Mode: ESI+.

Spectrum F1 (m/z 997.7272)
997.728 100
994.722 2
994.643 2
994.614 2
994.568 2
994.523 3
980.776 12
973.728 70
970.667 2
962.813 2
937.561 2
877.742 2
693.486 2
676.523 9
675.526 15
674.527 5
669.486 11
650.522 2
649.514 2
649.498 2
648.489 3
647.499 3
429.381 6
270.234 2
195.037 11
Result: Tentative composition C65H98NaO6+. Observed at 9.9 min.

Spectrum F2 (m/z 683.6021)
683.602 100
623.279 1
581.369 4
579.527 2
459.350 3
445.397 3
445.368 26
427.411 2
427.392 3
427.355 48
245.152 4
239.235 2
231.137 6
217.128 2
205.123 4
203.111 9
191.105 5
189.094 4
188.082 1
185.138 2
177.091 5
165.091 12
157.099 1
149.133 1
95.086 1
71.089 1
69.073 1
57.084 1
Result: Tentative composition C45H79O4+. A better scan would help confirm this. Confidence 0.71. Observed at 9.9 min.
Annotated peaks: 683.602 C45H79O4+ precursor | 459.350 C29H47O4+ | 445.368 C29H49O3+ | 427.392 C30H51O+ | 427.355 C29H47O2+ | 231.137 C15H19O2+ | 205.123 C13H17O2+ | 177.091 C11H13O2+ | 165.091 C10H13O2+

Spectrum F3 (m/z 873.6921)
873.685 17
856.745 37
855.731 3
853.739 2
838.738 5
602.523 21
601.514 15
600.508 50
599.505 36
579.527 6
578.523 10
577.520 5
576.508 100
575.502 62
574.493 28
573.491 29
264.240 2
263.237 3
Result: Tentative composition C55H94NaO6+. Observed at 9.9 min.
Annotated peaks: 873.685 C55H94NaO6+ precursor | 573.491 C37H65O4+

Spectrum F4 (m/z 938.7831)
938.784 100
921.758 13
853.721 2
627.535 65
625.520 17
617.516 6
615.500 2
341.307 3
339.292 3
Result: Tentative composition C59H104NO7+. Observed at 10.0 min.
Annotated peaks: 938.784 C59H104NO7+ precursor | 921.758 C59H101O7+ loss of NH3 | 627.535 C41H71O4+ | 625.520 C41H69O4+ | 617.516 C39H69O5+ | 341.307 C21H41O3+

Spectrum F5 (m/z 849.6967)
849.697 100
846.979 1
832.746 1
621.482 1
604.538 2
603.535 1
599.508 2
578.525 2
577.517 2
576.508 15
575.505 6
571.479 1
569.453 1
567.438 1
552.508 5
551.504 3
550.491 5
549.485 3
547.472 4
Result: Tentative composition C53H94NaO6+. Observed at 10.0 min.
Annotated peaks: 849.697 C53H94NaO6+ precursor | 621.482 C39H66NaO4+ | 569.453 C35H62NaO4+

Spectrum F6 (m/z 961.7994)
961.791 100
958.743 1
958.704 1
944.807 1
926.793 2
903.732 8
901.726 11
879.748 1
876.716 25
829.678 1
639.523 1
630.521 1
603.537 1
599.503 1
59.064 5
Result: Tentative composition C61H105N2O6+. Another ion of the same compound would help confirm this. Confidence 0.74. Observed at 10.0 min.
Annotated peaks: 961.791 C61H105N2O6+ precursor | 903.732 C58H97NO6+• | 901.726 C59H97O6+ loss of C2H8N2 | 879.748 C57H99O6+ loss of C4H6N2 | 603.537 C39H71O4+

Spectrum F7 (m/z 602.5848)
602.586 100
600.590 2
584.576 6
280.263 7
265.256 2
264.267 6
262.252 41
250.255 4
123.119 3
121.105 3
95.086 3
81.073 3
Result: A weak lead: Cer 40:2;O2, C40H77NO3, [M+H-H2O]+. A better scan would help confirm this. Confidence 0.59. Observed at 10.1 min.
Annotated peaks: 602.586 C40H76NO2+ precursor | 584.576 C40H74NO+ loss of H2O | 280.263 C18H34NO+ | 262.252 C18H32N+ | 95.086 C7H11+

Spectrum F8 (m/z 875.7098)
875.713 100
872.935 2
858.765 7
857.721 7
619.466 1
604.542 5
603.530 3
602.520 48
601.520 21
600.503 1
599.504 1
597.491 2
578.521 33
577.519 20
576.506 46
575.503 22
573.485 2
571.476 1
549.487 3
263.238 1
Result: The ion is C55H96NaO6+. Likely class: Glycerolipids. Another ion of the same compound would help confirm this. Confidence 0.97. Observed at 10.1 min.
Annotated peaks: 875.713 C55H96NaO6+ precursor | 603.530 C37H72NaO4+

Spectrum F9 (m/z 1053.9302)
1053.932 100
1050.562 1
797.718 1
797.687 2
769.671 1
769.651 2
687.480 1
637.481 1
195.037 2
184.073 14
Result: C63H126N2O7P+; most likely C63H125N2O7P as [M+H]+. No structure assigned. Confidence 0.73. Observed at 10.3 min.
Annotated peaks: 1053.932 C63H126N2O7P+ precursor | 797.718 C49H98O5P+ | 797.687 C47H94N2O5P+ | 769.651 C46H90O6P+ | 184.073 C5H15NO4P+
Possible structures for C63H125N2O7P [M+H]+ (probability): CCCCCCCCCCCCCC=CC(OC(=O)CCCCCCCCCCCCCCC)C(COP(=O)([O-])OCC[N+](C)(C)C)NC(=O)CCCCCCCCCCCCCCCCCCCCCCC: 10% | CCCCCCCCCCCC=CC(OC(=O)CCCCCCCCCCCCCCC)C(COP(=O)([O-])OCC[N+](C)(C)C)NC(=O)CCCCCCCCCCCCCCCCCCCCCCCCC: 4% | something else: 86%

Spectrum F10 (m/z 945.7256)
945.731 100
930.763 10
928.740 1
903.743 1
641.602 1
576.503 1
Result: Tentative composition C59H102KO6+. Another ion of the same compound would help confirm this. Observed at 10.3 min.

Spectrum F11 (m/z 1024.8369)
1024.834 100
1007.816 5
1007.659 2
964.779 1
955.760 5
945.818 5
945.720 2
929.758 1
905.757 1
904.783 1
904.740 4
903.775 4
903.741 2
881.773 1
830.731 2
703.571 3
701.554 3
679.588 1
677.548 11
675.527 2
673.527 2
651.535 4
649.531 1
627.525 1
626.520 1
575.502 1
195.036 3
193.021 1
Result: Tentative composition C67H110NO6+. Likely class: Glycerolipids. Confidence 0.76. Observed at 10.3 min.
Annotated peaks: 1024.834 C67H110NO6+ precursor | 964.779 C64H102NO5+ loss of C3H8O | 955.760 C62H101NO6+• | 945.818 C62H107NO5+• | 929.758 C61H101O6+ loss of C6H9N | 904.740 C58H98NO6+ loss of C9H12 | 903.775 C60H103O5+ loss of C7H7NO | 903.741 C59H99O6+ loss of C8H11N | 881.773 C61H101O3+ loss of C6H9NO3 | 701.554 C47H73O4+ | 679.588 C42H79O6+ | 677.548 C45H73O4+ | 673.527 C41H71NO6+• | 651.535 C43H71O4+ | 649.531 C47H69O+ | 627.525 C40H69NO4+• | 575.502 C37H67O4+

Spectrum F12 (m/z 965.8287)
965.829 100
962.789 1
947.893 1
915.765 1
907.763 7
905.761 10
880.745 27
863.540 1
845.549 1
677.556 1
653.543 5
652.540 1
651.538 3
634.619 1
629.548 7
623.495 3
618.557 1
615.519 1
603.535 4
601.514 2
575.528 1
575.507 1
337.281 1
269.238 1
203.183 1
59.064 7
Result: Tentative composition C61H109N2O6+. Another ion of the same compound would help confirm this. Confidence 0.62. Observed at 10.4 min.
Annotated peaks: 965.829 C61H109N2O6+ precursor | 907.763 C58H101NO6+• | 905.761 C59H101O6+ loss of C2H8N2 | 880.745 C56H98NO6+ loss of C5H11N | 653.543 C38H73N2O6+ | 651.538 C43H71O4+ | 623.495 C40H65NO4+• | 603.535 C39H71O4+ | 601.514 C34H69N2O6+

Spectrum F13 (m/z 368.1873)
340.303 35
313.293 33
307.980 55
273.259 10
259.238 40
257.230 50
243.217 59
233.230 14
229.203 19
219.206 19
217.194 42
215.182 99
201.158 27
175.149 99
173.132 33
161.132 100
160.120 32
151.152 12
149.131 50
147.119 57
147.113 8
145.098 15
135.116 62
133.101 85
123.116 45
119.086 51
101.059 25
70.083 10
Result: Tentative composition C22H26NO4+. A better scan would help confirm this. Observed at 10.5 min.

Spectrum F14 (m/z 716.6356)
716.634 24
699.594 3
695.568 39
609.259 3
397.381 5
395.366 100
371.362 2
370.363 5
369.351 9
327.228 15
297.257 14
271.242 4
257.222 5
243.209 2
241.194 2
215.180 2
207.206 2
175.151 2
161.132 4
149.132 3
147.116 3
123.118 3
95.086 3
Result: Probably CE 22:5, C49H78O2, as [M+NH4]+. Confidence 0.77. Observed at 10.5 min.
Annotated peaks: 716.634 C49H82NO2+ precursor | 397.381 C29H49+ | 395.366 C29H47+ | 369.351 C27H45+ | 297.257 C22H33+ | 161.132 C12H17+

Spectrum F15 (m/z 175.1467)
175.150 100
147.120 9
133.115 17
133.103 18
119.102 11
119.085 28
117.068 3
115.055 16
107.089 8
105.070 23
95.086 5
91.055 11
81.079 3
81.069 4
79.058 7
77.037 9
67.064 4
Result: Low-mass fragments fit 119.085 C9H11+, 105.070 C8H9+, 95.086 C7H11+, 91.055 C7H7+. Possible markers: 91.055 (benzyl or tropylium). Observed at 10.6 min.

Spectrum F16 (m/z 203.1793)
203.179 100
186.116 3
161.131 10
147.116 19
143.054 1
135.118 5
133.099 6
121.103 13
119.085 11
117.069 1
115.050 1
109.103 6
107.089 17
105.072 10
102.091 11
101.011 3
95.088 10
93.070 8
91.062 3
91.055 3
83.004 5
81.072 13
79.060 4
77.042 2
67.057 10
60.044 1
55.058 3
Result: Tentative composition C15H23+. A better scan would help confirm this. Observed at 10.6 min.

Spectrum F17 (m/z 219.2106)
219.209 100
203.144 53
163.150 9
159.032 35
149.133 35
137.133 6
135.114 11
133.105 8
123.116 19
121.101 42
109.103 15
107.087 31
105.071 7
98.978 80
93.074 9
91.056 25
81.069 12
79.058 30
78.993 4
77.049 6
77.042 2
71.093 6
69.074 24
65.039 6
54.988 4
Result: Low-mass fragments fit 149.133 C11H17+, 137.133 C10H17+, 121.101 C9H13+, 65.039 C5H5+. Observed at 10.6 min.

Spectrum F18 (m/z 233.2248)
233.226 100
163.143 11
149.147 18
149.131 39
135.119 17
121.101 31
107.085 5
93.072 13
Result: Tentative composition C17H29+. Observed at 10.6 min.

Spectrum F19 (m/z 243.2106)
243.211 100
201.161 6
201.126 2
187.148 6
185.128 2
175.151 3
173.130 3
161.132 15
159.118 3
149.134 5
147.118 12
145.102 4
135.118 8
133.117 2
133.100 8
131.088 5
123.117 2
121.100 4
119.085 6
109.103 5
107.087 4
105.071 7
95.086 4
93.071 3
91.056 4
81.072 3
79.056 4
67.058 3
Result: The ion is C18H27+. A better scan would help confirm this. Observed at 10.6 min.

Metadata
Species named by the depositors: Homo sapiens/Rattus norvegicus
Study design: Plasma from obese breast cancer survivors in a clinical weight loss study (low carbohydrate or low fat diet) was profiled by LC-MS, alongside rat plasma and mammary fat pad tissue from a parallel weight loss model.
Sample metadata: method: QTOF positive mode
Dataset: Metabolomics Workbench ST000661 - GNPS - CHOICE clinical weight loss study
